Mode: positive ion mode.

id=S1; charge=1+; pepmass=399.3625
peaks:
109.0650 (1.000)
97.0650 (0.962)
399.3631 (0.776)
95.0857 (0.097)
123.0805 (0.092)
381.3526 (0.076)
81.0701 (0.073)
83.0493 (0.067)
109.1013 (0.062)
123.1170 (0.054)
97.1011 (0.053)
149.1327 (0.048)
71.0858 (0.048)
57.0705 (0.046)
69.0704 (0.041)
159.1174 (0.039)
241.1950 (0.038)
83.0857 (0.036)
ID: Tentatively campest-4-en-3-one, CC(C)C(C)CCC(C)C1CCC2C3CCC4=CC(=O)CCC4(C)C3CCC12C (C28H46O, [M+H]+). RT = 433 s.
Annotated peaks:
  399.3631: precursor
  381.3526: C28H45+ loss of H2O
  149.1327: C11H17+
  123.1170: C9H15+
  123.0805: C8H11O+
  109.1013: C8H13+
  109.0650: C7H9O+
  97.1011: C7H13+
  97.0650: C6H9O+
  95.0857: C7H11+
  83.0493: C5H7O+
  81.0701: C6H9+
  71.0858: C5H11+
  69.0704: C5H9+
  57.0705: C4H9+
Possible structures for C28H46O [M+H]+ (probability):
  campest-4-en-3-one, CC(C)C(C)CCC(C)C1CCC2C3CCC4=CC(=O)CCC4(C)C3CCC12C 0.70
  CCC(C)CCCC(C)C1CCC2C3CCC4=CC(=O)CCC4(C)C3CCC12C 0.03
  none of these 0.27

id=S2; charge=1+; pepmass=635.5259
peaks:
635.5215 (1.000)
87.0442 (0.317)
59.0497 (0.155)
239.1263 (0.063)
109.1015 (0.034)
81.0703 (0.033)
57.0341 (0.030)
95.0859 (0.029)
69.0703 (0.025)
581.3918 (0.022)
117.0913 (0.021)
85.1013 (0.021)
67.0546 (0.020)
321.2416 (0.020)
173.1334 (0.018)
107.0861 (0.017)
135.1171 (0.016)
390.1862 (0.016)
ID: Formula candidates: C39H71O6+ (80% of fragment height). Top candidate: [M+H]+ of C39H70O6. Assuming C39H71O6+: peaks explained: 321.2416 C20H33O3+, 173.1334 C13H17+, 117.0913 C6H13O2+, 109.1015 C8H13+, 107.0861 C8H11+, 95.0859 C7H11+, 87.0442 C4H7O2+, 85.1013 C6H13+, 81.0703 C6H9+, 69.0703 C5H9+, 67.0546 C5H7+, 59.0497 C3H7O+, 57.0341 C3H5O+. RT = 444 s

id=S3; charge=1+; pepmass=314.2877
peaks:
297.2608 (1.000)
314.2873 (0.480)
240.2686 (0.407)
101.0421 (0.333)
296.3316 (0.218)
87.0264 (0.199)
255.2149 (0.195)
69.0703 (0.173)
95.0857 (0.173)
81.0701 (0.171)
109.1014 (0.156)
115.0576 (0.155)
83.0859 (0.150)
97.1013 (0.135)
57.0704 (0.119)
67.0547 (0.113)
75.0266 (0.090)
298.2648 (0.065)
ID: Precursor loses NH3 to 297.2608, C3H9N to 255.2149. Formula candidates: C19H40NS+ (91% of fragment height). Top candidate: [M+H]+ of C19H39NS. Assuming C19H40NS+: peaks explained: 297.2608 C19H37S+, 255.2149 C16H31S+, 240.2686 C16H34N+, 115.0576 C6H11S+, 109.1014 C8H13+, 101.0421 C5H9S+, 97.1013 C7H13+, 95.0857 C7H11+, 87.0264 C4H7S+, 83.0859 C6H11+, 81.0701 C6H9+, 75.0266 C3H7S+, 69.0703 C5H9+, 67.0547 C5H7+, 57.0704 C4H9+. RT = 438 s

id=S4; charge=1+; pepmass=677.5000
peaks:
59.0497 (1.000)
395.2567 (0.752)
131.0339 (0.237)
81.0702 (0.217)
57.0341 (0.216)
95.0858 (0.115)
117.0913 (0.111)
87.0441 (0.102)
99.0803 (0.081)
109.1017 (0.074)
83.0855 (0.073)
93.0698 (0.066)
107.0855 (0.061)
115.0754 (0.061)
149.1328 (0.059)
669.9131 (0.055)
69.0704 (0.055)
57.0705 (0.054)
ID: Small ions: 149.1328 C11H17+, 109.1017 C8H13+, 107.0855 C8H11+, 95.0858 C7H11+, 93.0698 C7H9+, 87.0441 C4H7O2+, 83.0855 C6H11+, 81.0702 C6H9+, 69.0704 C5H9+, 59.0497 C3H7O+, 57.0705 C4H9+, 57.0341 C3H5O+. RT = 440 s

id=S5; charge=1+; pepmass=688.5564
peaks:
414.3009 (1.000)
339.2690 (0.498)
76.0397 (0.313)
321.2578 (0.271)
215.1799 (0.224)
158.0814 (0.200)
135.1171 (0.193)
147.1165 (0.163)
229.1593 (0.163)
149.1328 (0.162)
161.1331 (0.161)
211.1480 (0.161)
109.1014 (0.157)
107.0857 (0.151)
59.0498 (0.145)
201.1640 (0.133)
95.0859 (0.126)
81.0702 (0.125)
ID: Small ions: 161.1331 C12H17+, 149.1328 C11H17+, 109.1014 C8H13+, 107.0857 C8H11+, 95.0859 C7H11+, 81.0702 C6H9+, 76.0397 C2H6NO2+, 59.0498 C3H7O+. RT = 437 s

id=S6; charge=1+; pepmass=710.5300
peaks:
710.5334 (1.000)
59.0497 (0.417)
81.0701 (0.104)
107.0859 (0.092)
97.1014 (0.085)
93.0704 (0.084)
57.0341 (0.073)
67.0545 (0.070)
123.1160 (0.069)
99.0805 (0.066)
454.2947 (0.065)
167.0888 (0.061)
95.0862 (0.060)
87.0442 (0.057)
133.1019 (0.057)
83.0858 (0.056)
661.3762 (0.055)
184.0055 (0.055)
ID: Small ions: 107.0859 C8H11+, 97.1014 C7H13+, 95.0862 C7H11+, 93.0704 C7H9+, 87.0442 C4H7O2+, 83.0858 C6H11+, 81.0701 C6H9+, 67.0545 C5H7+, 59.0497 C3H7O+, 57.0341 C3H5O+. Formula candidates: C39H72N3O8+ (79% of fragment height). RT = 437 s

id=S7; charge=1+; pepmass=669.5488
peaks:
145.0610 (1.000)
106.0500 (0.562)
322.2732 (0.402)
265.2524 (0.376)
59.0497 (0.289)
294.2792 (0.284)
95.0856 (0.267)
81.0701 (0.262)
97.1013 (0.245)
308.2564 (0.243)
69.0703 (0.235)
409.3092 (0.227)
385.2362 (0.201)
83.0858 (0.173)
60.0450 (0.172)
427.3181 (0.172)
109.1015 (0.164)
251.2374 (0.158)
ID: Small ions: 109.1015 C8H13+, 106.0500 C3H8NO3+, 97.1013 C7H13+, 95.0856 C7H11+, 83.0858 C6H11+, 81.0701 C6H9+, 69.0703 C5H9+, 60.0450 C2H6NO+, 59.0497 C3H7O+. RT = 438 s

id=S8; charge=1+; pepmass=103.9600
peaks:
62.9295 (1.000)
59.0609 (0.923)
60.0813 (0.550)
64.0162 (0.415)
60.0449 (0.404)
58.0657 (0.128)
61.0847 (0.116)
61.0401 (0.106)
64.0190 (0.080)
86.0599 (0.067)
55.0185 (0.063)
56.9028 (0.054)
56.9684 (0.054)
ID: No annotation. RT = 436 s

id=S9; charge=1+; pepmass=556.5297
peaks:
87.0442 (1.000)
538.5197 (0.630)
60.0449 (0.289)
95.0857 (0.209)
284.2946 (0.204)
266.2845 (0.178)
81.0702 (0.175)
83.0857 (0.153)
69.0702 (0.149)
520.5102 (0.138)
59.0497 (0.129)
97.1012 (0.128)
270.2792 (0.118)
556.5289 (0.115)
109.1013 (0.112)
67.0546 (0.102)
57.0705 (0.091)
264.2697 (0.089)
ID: C34H70NO4+; most likely C34H69NO4 as [M+H]+. No structure assigned. RT = 442 s.
Annotated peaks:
  556.5289: precursor
  538.5197: C34H68NO3+ loss of H2O
  520.5102: C34H66NO2+ loss of 2 H2O
  284.2946: C18H38NO+
  270.2792: C17H36NO+
  266.2845: C18H36N+
  264.2697: C18H34N+
  109.1013: C8H13+
  97.1012: C7H13+
  95.0857: C7H11+
  87.0442: C4H7O2+
  83.0857: C6H11+
  81.0702: C6H9+
  69.0702: C5H9+
  67.0546: C5H7+
  60.0449: C2H6NO+
  59.0497: C3H7O+
  57.0705: C4H9+

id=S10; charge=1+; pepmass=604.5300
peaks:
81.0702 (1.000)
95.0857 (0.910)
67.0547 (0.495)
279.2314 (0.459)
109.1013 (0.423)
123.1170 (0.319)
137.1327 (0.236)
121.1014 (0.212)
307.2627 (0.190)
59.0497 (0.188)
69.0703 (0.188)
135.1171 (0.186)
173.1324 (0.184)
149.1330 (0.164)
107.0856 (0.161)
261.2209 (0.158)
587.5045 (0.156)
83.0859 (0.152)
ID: C38H70NO4+; most likely C38H66O4 as [M+NH4]+. No structure assigned. RT = 437 s.
Annotated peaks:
  587.5045: C38H67O4+ loss of NH3
  307.2627: C20H35O2+
  279.2314: C18H31O2+
  261.2209: C18H29O+
  173.1324: C13H17+
  149.1330: C11H17+
  137.1327: C10H17+
  123.1170: C9H15+
  109.1013: C8H13+
  107.0856: C8H11+
  95.0857: C7H11+
  83.0859: C6H11+
  81.0702: C6H9+
  69.0703: C5H9+
  67.0547: C5H7+
  59.0497: C3H7O+
Possible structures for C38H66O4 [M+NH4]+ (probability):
  CCC=CCC=CCC=CCCCCCCCC(=O)OC(C=CCCCCCCCC)CCCCCCCCC(=O)O 0.05
  CCCCCCC=CCC=CCCCCCCCC(=O)OC(C=CCC=CCCCCCC)CCCCCCC(=O)O 0.04
  CCCCCC=CCC=CCCCCCCCC(=O)OCCOC(=O)CCCCCCCC=CCC=CCCCCC 0.04
  CCCCCC(C=CC=CCCCCCCCC(=O)OC)C(C=CC=CCCCCCCCC(=O)OC)CCCCC (in silico) 0.04
  none of these 0.83

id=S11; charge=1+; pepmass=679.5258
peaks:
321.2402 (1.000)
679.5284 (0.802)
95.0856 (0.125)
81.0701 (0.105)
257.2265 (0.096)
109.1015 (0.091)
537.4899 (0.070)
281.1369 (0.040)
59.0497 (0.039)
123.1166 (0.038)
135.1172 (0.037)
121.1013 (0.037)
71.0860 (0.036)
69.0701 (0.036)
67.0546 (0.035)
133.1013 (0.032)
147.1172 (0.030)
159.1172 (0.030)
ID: Best ion formula, uncertain: C42H72NaO5+. Another ion of the same compound would help confirm this. RT = 444 s.
Annotated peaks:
  679.5284: precursor
  537.4899: C34H65O4+
  321.2402: C18H34NaO3+
  257.2265: C19H29+
  109.1015: C8H13+
  95.0856: C7H11+
  81.0701: C6H9+

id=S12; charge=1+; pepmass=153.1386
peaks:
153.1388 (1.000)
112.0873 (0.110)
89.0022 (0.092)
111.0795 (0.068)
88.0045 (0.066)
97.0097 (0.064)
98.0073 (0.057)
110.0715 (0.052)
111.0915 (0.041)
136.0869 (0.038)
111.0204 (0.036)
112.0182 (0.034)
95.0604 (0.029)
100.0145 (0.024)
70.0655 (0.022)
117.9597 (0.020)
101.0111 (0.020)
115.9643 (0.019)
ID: Composition C9H17N2+; not identified further. Another ion of the same compound would help confirm this. RT = 434 s

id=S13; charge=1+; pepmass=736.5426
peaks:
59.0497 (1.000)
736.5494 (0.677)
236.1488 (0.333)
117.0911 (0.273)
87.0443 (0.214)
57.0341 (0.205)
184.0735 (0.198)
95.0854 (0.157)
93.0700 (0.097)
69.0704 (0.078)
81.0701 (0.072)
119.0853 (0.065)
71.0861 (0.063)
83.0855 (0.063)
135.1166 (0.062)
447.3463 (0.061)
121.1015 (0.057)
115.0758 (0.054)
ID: Small ions: 119.0853 C9H11+, 115.0758 C6H11O2+, 95.0854 C7H11+, 93.0700 C7H9+, 87.0443 C4H7O2+, 83.0855 C6H11+, 81.0701 C6H9+, 71.0861 C5H11+, 69.0704 C5H9+, 59.0497 C3H7O+, 57.0341 C3H5O+. RT = 436 s

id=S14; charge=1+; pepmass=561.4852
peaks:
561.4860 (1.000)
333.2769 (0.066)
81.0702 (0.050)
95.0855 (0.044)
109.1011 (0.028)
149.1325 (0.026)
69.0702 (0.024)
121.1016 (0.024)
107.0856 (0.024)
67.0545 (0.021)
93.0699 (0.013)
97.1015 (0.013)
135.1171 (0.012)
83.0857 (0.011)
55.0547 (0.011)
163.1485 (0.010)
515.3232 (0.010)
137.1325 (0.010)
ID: Composition C36H65O4+; not identified further. RT = 448 s.
Annotated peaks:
  561.4860: precursor
  163.1485: C12H19+
  149.1325: C11H17+
  137.1325: C10H17+
  109.1011: C8H13+
  107.0856: C8H11+
  97.1015: C7H13+
  95.0855: C7H11+
  93.0699: C7H9+
  83.0857: C6H11+
  81.0702: C6H9+
  69.0702: C5H9+
  67.0545: C5H7+
  55.0547: C4H7+
Possible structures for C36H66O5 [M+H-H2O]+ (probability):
  CCCCCCC(O)CC=CCCCCCCCC(=O)OC(=O)CCCCCCCC=CCC(O)CCCCCC 0.04
  CCCCCC=CCC(CCCCCCCCC(=O)O)OC(CC=CCCCCC)CCCCCCCCC(=O)O 0.04
  CCCCCCC(CC=CCCCCCCCC(=O)O)OC(CC=CCCCCCCCC(=O)O)CCCCCC 0.04
  CCCCCCC(O)CC=CCCCCCCCC(=O)OC(CC=CCCCCCCCC(=O)O)CCCCCC 0.03
  none of these 0.85

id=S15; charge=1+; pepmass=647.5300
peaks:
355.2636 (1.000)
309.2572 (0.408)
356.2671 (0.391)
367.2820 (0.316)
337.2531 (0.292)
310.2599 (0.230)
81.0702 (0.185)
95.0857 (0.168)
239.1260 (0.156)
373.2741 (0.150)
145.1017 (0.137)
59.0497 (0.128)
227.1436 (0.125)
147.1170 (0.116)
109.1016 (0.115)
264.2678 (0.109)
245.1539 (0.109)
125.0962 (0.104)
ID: Small ions: 145.1017 C11H13+, 109.1016 C8H13+, 95.0857 C7H11+, 81.0702 C6H9+, 59.0497 C3H7O+. RT = 435 s

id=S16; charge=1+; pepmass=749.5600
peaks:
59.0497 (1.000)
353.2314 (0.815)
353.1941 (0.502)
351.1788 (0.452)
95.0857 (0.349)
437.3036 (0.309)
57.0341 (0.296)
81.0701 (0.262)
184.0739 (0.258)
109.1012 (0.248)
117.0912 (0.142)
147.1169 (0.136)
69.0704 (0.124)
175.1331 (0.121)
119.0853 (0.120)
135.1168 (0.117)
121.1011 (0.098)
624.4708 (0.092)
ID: Small ions: 119.0853 C9H11+, 109.1012 C8H13+, 95.0857 C7H11+, 81.0701 C6H9+, 69.0704 C5H9+, 59.0497 C3H7O+, 57.0341 C3H5O+. Formula candidates: C43H78N2O6P+ (100% of fragment height). RT = 444 s

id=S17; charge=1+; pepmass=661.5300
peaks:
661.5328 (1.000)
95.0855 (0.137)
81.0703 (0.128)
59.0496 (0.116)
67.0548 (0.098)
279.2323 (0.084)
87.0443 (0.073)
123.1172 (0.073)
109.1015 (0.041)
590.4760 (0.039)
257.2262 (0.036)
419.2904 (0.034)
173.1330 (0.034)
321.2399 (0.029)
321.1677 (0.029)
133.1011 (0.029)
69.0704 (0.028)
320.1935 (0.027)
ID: Small ions: 173.1330 C13H17+, 123.1172 C9H15+, 109.1015 C8H13+, 95.0855 C7H11+, 87.0443 C4H7O2+, 81.0703 C6H9+, 69.0704 C5H9+, 67.0548 C5H7+, 59.0496 C3H7O+. Formula candidates: C36H74N2O6P+ (96% of fragment height). RT = 443 s

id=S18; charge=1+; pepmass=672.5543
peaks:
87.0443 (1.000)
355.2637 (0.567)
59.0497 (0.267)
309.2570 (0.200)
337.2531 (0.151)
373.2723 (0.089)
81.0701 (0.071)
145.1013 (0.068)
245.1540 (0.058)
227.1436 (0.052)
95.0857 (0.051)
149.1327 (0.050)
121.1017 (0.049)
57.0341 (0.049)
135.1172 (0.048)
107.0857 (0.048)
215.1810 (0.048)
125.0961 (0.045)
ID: Best ion formula, uncertain: C37H74N3O7+. A better scan would help confirm this. RT = 435 s.
Annotated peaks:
  373.2723: C19H37N2O5+
  355.2637: C24H35O2+
  337.2531: C24H33O+
  309.2570: C23H33+
  245.1540: C16H21O2+
  227.1436: C16H19O+
  215.1810: C16H23+
  149.1327: C11H17+
  145.1013: C11H13+
  125.0961: C8H13O+
  107.0857: C8H11+
  95.0857: C7H11+
  87.0443: C4H7O2+
  81.0701: C6H9+
  59.0497: C3H7O+
  57.0341: C3H5O+
Possible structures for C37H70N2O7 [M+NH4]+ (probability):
  CC(C)CCCCCCCCCCCC(=O)OC(CCCCCCCCCCCC(C)C)CC(=O)NCC(=O)NC(CO)C(=O)O 0.13
  none of these 0.87

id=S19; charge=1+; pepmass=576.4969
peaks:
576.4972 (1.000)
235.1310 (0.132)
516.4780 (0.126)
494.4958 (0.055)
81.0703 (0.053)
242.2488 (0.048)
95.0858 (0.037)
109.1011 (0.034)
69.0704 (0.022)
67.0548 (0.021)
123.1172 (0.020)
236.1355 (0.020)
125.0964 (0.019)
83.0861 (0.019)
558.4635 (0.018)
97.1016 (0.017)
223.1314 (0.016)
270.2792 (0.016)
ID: C34H67NNaO4+; most likely C34H67NO4 as [M+Na]+. No structure assigned. RT = 447 s.
Annotated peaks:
  576.4972: precursor
  494.4958: C32H64NO2+ loss of C2H3NaO2
  270.2792: C17H36NO+
  242.2488: C15H32NO+
  235.1310: C12H20NaO3+
  223.1314: C11H20NaO3+
  125.0964: C8H13O+
  123.1172: C9H15+
  109.1011: C8H13+
  97.1016: C7H13+
  95.0858: C7H11+
  83.0861: C6H11+
  81.0703: C6H9+
  69.0704: C5H9+
  67.0548: C5H7+

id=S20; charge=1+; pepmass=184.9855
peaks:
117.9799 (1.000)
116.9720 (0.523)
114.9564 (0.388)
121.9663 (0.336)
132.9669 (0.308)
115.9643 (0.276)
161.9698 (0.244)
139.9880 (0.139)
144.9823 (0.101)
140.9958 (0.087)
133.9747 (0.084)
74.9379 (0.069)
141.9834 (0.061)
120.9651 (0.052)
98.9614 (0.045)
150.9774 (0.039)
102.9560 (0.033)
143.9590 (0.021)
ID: Reads as inorganic or metal-containing ion. RT = 434 s

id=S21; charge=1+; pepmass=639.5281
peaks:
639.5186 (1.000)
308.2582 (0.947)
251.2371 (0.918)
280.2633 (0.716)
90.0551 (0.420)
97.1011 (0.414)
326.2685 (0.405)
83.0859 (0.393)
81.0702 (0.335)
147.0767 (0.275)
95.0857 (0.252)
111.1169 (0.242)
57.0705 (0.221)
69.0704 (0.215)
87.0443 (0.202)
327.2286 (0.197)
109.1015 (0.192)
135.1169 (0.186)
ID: Small ions: 111.1169 C8H15+, 109.1015 C8H13+, 97.1011 C7H13+, 95.0857 C7H11+, 90.0551 C3H8NO2+, 87.0443 C4H7O2+, 83.0859 C6H11+, 81.0702 C6H9+, 69.0704 C5H9+, 57.0705 C4H9+. RT = 439 s

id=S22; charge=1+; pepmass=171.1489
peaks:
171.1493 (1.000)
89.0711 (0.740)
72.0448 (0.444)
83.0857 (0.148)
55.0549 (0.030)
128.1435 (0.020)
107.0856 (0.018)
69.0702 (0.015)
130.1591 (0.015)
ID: C9H19N2O+; most likely C9H18N2O as [M+H]+. No structure assigned. RT = 433 s.
Annotated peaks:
  171.1493: precursor
  89.0711: C3H9N2O+ loss of C6H10
  83.0857: C6H11+ loss of C3H8N2O
  72.0448: C3H6NO+ loss of C6H13N
  55.0549: C4H7+
Possible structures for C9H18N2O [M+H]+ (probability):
  3-Cyclohexyl-1,1-dimethylurea, CN(C)C(=O)NC1CCCCC1 0.28
  none of these 0.72

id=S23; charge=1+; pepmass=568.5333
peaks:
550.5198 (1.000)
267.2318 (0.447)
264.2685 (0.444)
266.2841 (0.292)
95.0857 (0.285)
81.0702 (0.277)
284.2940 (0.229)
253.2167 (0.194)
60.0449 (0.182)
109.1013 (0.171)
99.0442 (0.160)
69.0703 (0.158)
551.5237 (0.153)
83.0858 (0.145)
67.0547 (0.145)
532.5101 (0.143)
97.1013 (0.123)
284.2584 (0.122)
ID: Tentatively the lipid Cer 35:1;O3 (C35H69NO4, [M+H]+). RT = 434 s.
Annotated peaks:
  550.5198: C35H68NO3+ loss of H2O
  532.5101: C35H66NO2+ loss of 2 H2O
  284.2940: C18H38NO+
  284.2584: C17H34NO2+
  267.2318: C17H31O2+
  266.2841: C18H36N+
  264.2685: C18H34N+
  253.2167: C16H29O2+
  109.1013: C8H13+
  99.0442: C5H7O2+
  97.1013: C7H13+
  95.0857: C7H11+
  83.0858: C6H11+
  81.0702: C6H9+
  69.0703: C5H9+
  67.0547: C5H7+
  60.0449: C2H6NO+

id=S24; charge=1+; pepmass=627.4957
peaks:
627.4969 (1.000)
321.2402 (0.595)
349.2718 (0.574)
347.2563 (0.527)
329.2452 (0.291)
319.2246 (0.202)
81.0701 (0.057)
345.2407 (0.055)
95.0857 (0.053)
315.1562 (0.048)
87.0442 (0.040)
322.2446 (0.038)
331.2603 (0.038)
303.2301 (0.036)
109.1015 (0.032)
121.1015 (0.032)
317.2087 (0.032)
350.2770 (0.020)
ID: C38H68NaO5+; most likely C38H68O5 as [M+Na]+. No structure assigned. RT = 447 s.
Annotated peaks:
  627.4969: precursor
  349.2718: C20H38NaO3+
  331.2603: C20H36NaO2+
  329.2452: C20H34NaO2+
  321.2402: C18H34NaO3+
  319.2246: C18H32NaO3+
  317.2087: C18H30NaO3+
  315.1562: C17H24NaO4+
  303.2301: C18H32NaO2+
  109.1015: C8H13+
  95.0857: C7H11+
  87.0442: C4H7O2+
  81.0701: C6H9+

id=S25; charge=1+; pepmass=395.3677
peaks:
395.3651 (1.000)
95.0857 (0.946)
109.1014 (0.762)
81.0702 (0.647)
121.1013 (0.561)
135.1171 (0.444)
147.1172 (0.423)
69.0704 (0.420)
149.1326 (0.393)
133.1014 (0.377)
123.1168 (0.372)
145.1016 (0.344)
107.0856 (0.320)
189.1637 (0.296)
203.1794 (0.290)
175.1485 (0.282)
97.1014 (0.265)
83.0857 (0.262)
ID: Small ions: 149.1326 C11H17+, 145.1016 C11H13+, 123.1168 C9H15+, 109.1014 C8H13+, 107.0856 C8H11+, 97.1014 C7H13+, 95.0857 C7H11+, 83.0857 C6H11+, 81.0702 C6H9+, 69.0704 C5H9+. RT = 435 s

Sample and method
Acquired on: Q Exactive
Sample: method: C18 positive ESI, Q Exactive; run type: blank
Data set: Amerindians UrbanizationGradient
MassIVE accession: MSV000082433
